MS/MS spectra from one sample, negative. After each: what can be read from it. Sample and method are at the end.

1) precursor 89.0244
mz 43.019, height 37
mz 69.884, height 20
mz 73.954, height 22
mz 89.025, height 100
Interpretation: Composition C3H5O3-; not identified further. Observed at 2.9 min. Energy setting: 77.

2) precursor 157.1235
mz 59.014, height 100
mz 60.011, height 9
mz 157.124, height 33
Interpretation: Ion C9H17O2-, likely [M-H]- of C9H18O2; structure open. Estimated probability 0.86. The spectrum may be mixed. Observed at 3.0 min. Energy setting: 77.
Peak formulas, by exact mass: 157.124 = C9H17O2- precursor; 59.014 = C2H3O2- (loss of C7H14)

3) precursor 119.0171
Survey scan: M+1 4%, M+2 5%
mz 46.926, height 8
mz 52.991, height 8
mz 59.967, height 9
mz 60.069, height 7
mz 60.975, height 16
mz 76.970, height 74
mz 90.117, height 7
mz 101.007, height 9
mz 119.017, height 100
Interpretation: Best ion formula, uncertain: C4H7O2S-. Likely class: Sulfonyls. Estimated probability 0.51. Observed at 3.0 min. Energy setting: 77.
Peak formulas, by exact mass: 119.017 = C4H7O2S- precursor; 101.007 = C4H5OS- (loss of H2O); 76.970 = CHO2S- (loss of C3H6); 60.975 = CHOS- (loss of C3H6O)

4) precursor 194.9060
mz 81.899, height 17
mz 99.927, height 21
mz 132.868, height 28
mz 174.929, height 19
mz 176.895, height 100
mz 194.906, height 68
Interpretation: Likely inorganic or metal-containing ion. Estimated probability 0.65. Observed at 3.0 min. Energy setting: 77.

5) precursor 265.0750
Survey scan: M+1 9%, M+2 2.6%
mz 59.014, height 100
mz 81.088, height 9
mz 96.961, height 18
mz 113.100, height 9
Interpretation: Best ion formula, uncertain: C10H17O6S-. Estimated probability 0.53. Observed at 3.0 min. Energy setting: 77.
Peak formulas, by exact mass: 96.961 = HO4S-; 59.014 = C2H3O2-

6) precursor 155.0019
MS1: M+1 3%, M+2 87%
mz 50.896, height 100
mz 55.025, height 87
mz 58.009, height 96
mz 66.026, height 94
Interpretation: Best ion formula, uncertain: C3H7O5S-. This ion alone may not settle the call. Much of the strong signal is not assigned to this ion. Observed at 2.9 min. Energy setting: 77.

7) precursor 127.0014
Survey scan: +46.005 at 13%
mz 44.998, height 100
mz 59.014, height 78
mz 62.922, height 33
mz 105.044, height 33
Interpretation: Reads as salt cluster ion (C3H4O4Na-). Estimated probability 0.96. Observed at 3.0 min. Energy setting: 77.

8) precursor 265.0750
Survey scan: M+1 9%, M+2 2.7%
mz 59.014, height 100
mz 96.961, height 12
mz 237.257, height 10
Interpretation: Ion C10H17O6S-, likely [M-H]- of C10H18O6S; structure open. Estimated probability 0.73. Observed at 3.0 min. Energy setting: 77.
Peak formulas, by exact mass: 96.961 = HO4S-; 59.014 = C2H3O2-

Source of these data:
Mass spectrometer: Thermo Orbitrap Exploris 240
Run type: blank
Sample: material: Bacterial cells
Title: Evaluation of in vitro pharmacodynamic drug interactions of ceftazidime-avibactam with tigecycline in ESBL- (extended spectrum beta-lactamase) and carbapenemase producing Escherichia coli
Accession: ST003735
